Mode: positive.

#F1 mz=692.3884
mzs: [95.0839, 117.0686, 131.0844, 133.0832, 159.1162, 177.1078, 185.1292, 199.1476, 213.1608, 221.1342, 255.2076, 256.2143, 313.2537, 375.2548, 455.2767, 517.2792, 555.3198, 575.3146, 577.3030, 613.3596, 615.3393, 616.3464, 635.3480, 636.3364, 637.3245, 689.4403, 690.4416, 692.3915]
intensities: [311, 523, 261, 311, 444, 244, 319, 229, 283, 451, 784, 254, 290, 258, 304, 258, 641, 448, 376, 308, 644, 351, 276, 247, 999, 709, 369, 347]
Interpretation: Ion formula probably C33H58NO14+. A better scan would help confirm this. tR 6.1 min.

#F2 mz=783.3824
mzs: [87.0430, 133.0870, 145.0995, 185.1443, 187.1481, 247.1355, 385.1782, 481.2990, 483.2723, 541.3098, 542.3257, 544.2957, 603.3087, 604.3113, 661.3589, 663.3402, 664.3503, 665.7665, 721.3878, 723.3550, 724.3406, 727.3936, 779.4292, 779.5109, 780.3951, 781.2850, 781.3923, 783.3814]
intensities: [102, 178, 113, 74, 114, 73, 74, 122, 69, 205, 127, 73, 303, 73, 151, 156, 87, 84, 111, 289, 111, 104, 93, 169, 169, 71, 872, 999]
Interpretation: Low-mass fragments fit 87.0430 C4H7O2+. tR 6.1 min.

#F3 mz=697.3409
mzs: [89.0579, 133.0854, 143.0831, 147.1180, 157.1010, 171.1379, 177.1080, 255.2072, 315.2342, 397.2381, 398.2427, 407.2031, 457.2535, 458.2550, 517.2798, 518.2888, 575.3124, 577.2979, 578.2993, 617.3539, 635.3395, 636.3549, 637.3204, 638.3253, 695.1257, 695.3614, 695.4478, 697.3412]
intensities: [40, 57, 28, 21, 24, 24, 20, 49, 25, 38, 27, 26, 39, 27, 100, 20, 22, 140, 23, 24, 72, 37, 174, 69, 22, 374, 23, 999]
label: [null, "C6H13O3+", null, null, "C12H13+", "C10H19O2+", null, null, null, null, null, null, "C25H38NaO6+", null, null, null, null, null, null, "C31H53O12+ (loss of C2HNaO2)", "C32H52NaO11+ (loss of CH2O3)", null, null, null, null, null, null, "C33H54NaO14+ precursor"]
Interpretation: Ion formula probably C33H54NaO14+. A better scan would help confirm this. Estimated probability 0.76. tR 6.1 min.

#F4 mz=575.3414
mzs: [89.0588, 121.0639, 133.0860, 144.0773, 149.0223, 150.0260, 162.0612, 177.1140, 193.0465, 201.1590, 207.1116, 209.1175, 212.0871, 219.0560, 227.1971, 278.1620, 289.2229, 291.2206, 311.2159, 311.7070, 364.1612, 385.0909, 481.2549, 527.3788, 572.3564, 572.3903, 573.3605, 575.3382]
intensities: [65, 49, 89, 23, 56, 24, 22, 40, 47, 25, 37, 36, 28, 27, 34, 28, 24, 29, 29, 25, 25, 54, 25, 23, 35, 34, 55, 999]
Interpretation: Low-mass fragments fit 133.0860 C6H13O3+, 89.0588 C4H9O2+. Often a marker: 133.0860 (polyethylene glycol unit), 89.0588 (polyethylene glycol unit); isomers are possible. tR 6.1 min.

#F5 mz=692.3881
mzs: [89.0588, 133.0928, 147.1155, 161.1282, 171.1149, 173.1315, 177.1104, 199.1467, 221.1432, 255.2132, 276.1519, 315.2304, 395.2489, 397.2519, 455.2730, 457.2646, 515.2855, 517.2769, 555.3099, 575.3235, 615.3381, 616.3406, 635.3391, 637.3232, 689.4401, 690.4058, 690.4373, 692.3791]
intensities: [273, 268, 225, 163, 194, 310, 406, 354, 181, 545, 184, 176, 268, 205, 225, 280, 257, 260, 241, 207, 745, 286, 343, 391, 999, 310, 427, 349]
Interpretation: Ion formula probably C33H58NO14+. A better scan would help confirm this. tR 6.1 min.

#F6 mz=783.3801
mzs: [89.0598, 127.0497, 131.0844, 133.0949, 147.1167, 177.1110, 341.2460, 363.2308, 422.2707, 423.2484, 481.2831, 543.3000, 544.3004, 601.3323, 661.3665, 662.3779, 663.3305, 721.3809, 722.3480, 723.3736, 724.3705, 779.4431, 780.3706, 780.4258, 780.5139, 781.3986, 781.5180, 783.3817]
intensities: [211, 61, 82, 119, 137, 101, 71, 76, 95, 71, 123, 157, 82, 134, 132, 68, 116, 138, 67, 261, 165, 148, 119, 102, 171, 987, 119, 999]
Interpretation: Low-mass fragments fit 147.1167 C11H15+, 131.0844 C10H11+, 127.0497 C5H7N2O2+, 89.0598 C4H9O2+. Often a marker: 89.0598 (polyethylene glycol unit); isomers are possible. tR 6.1 min.

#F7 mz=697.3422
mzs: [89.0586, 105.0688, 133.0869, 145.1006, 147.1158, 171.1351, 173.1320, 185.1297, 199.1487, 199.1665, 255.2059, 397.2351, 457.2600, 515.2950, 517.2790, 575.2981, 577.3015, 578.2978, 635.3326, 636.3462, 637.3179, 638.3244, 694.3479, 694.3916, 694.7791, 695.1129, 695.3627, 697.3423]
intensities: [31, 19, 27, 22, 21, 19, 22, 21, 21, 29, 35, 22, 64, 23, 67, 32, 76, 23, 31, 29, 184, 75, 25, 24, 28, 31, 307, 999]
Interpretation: Ion formula probably C33H54NaO14+. A better scan would help confirm this. tR 6.1 min.

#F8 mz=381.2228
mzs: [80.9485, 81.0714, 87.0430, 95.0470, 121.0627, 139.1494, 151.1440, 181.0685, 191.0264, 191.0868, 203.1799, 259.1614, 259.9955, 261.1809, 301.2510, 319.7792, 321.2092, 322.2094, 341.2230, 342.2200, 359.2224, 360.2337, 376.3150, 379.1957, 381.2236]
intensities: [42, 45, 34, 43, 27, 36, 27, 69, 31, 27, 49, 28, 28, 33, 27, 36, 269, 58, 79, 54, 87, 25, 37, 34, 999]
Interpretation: Ion formula probably C19H34NaO6+. A better scan would help confirm this. tR 6.1 min.

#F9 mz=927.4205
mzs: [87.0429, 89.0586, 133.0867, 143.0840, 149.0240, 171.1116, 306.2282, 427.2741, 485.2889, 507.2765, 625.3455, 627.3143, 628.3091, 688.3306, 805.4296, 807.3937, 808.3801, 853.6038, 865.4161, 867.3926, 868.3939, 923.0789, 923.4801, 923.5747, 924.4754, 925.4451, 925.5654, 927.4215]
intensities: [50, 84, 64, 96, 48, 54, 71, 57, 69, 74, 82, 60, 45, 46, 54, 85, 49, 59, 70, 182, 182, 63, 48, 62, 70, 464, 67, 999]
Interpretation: Ion formula probably C43H68NaO20+. A better scan would help confirm this. tR 6.1 min.

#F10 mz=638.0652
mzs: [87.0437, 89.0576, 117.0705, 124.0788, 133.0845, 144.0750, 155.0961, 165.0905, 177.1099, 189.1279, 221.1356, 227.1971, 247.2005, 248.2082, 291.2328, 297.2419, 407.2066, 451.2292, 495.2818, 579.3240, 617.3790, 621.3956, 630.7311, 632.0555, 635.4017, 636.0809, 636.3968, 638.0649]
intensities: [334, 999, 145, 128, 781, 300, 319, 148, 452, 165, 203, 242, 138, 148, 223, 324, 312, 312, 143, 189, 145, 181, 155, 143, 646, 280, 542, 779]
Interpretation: Low-mass fragments fit 117.0705 C9H9+, 87.0437 C4H7O2+. tR 6.1 min.

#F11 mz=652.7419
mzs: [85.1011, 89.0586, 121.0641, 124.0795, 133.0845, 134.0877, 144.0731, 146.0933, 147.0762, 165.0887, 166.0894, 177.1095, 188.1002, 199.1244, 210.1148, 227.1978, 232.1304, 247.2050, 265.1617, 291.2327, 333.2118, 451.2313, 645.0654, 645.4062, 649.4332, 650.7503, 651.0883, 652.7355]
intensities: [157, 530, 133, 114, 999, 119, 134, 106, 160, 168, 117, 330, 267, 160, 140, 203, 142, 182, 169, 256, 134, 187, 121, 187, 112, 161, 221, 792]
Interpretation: Low-mass fragments fit 147.0762 C5H11N2O3+, 89.0586 C4H9O2+, 85.1011 C6H13+. Often a marker: 89.0586 (polyethylene glycol unit); isomers are possible. tR 6.1 min.

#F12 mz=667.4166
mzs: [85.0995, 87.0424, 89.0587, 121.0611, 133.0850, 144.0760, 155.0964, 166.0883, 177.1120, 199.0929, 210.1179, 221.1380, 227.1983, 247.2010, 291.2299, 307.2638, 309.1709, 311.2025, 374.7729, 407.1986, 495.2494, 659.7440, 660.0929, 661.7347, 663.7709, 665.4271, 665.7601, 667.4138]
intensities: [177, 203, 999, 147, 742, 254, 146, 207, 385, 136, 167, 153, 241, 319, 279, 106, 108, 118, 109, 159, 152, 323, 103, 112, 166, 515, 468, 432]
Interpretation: Low-mass fragments fit 144.0760 C5H10N3O2+, 89.0587 C4H9O2+. Often a marker: 89.0587 (polyethylene glycol unit); isomers are possible. tR 6.1 min.

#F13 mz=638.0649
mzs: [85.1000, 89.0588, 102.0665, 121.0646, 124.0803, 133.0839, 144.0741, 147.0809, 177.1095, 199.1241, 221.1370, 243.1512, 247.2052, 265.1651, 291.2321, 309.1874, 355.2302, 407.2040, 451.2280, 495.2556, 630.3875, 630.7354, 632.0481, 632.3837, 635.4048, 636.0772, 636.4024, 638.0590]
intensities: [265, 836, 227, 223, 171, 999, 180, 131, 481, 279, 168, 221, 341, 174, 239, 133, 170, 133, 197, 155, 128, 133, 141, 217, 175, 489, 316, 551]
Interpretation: Low-mass fragments fit 89.0588 C4H9O2+, 85.1000 C6H13+. Often a marker: 89.0588 (polyethylene glycol unit); isomers are possible. tR 6.2 min.

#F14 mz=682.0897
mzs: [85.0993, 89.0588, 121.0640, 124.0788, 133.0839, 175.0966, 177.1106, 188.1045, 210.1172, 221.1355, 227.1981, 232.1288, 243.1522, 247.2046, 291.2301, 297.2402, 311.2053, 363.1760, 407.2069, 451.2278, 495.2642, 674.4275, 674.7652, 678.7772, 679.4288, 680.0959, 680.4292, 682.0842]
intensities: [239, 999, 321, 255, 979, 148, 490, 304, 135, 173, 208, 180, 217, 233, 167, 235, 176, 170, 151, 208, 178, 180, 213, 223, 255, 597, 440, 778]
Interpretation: Low-mass fragments fit 89.0588 C4H9O2+. Often a marker: 89.0588 (polyethylene glycol unit); isomers are possible. tR 6.2 min.

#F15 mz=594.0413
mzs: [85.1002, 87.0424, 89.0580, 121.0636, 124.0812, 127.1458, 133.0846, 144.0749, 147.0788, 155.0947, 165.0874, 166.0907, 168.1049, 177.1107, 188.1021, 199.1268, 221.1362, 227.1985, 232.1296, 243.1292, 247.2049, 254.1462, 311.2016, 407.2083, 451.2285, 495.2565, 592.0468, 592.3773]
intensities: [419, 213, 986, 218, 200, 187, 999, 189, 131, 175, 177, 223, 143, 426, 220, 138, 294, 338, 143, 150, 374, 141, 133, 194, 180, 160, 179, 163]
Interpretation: Low-mass fragments fit 85.1002 C6H13+. tR 6.2 min.

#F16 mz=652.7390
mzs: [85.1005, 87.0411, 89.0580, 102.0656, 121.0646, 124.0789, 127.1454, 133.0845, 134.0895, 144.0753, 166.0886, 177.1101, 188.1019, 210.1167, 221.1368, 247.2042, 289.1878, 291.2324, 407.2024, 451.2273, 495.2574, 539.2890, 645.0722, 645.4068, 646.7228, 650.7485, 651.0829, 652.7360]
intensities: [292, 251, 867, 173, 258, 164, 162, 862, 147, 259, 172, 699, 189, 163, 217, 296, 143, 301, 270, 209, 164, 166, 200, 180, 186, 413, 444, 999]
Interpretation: Low-mass fragments fit 102.0656 C3H8N3O+, 85.1005 C6H13+. tR 6.2 min.

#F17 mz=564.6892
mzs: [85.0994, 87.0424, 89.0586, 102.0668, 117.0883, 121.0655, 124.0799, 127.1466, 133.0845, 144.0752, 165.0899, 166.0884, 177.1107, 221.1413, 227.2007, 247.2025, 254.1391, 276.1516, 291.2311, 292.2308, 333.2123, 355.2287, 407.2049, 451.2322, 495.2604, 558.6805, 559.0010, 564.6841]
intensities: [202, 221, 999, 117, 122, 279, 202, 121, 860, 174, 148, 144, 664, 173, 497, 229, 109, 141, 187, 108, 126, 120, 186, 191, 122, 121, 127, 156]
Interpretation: Low-mass fragments fit 121.0655 C8H9O+, 89.0586 C4H9O2+. Often a marker: 89.0586 (polyethylene glycol unit); isomers are possible. tR 6.2 min.

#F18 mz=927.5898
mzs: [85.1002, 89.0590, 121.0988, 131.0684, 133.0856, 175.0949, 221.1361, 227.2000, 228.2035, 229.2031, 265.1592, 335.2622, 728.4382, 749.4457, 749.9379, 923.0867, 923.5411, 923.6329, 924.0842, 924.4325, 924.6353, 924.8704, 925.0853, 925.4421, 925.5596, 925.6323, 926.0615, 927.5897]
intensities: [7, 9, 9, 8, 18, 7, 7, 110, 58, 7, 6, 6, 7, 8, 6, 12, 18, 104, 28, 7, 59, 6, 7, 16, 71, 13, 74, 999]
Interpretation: Ion formula probably C44H88NaO18+. A better scan would help confirm this. tR 6.2 min.

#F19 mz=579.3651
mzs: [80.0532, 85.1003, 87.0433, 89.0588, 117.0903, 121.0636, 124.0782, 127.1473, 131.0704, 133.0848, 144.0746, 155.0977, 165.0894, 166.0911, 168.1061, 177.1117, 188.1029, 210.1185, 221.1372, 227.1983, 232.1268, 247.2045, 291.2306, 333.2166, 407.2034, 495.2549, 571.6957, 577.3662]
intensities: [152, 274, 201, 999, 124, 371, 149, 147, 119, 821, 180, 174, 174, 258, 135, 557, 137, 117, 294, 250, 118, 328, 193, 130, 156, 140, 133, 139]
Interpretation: Low-mass fragments fit 131.0704 C6H11O3+, 127.1473 C9H19+, 89.0588 C4H9O2+, 87.0433 C4H7O2+, 85.1003 C6H13+. Often a marker: 89.0588 (polyethylene glycol unit); isomers are possible. tR 6.2 min.

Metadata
Organism: Homo sapiens
Mass spectrometer: maXis impact HD
This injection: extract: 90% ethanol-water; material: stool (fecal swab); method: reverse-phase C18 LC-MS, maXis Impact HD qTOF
Dataset: American Gut Phase 1 - Metabolomics
